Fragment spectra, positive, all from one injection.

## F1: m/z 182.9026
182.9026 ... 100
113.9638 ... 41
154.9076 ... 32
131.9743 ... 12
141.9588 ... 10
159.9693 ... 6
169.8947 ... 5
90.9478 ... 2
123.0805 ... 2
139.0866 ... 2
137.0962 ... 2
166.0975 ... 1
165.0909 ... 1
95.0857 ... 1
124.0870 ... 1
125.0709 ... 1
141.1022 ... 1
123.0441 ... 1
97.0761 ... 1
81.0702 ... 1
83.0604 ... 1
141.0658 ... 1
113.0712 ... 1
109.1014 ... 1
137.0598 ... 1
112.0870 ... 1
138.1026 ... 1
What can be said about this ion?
Likely inorganic or metal-containing ion. Confidence 0.80. RT = 0.6 min

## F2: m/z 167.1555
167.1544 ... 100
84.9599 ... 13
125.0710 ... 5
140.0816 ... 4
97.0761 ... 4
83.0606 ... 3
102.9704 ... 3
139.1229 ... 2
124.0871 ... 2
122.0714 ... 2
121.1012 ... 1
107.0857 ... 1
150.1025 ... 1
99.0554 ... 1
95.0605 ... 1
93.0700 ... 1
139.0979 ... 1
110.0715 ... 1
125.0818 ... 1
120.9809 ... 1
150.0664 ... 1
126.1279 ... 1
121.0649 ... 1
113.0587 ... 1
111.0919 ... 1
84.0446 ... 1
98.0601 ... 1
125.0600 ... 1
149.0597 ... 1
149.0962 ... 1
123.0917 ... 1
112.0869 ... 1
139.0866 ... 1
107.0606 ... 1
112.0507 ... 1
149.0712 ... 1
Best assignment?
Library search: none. Formula: undetermined. By mass alone: 139.1229 C8H15N2+, 126.1279 C8H16N+, 123.0917 C7H11N2+, 121.1012 C9H13+, 111.0919 C6H11N2+, 107.0857 C8H11+, 97.0761 C5H9N2+, 95.0605 C5H7N2+, 93.0700 C7H9+, 83.0606 C4H7N2+. RT = 0.5 min

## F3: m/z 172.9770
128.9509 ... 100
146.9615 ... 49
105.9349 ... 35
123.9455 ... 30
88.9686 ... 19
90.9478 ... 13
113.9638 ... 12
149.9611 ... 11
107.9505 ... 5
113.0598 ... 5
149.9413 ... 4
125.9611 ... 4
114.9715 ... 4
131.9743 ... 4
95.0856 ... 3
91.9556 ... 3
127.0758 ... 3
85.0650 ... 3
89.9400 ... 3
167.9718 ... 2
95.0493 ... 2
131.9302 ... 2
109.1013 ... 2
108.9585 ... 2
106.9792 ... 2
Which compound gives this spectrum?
Likely inorganic or metal-containing ion. Confidence 0.80. RT = 0.8 min

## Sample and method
Instrument: Q Exactive
Sample: blank or medium control
Study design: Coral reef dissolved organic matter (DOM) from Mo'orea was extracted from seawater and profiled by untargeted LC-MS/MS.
Method: Q Exactive LC-MS/MS, PPL extract
Dataset: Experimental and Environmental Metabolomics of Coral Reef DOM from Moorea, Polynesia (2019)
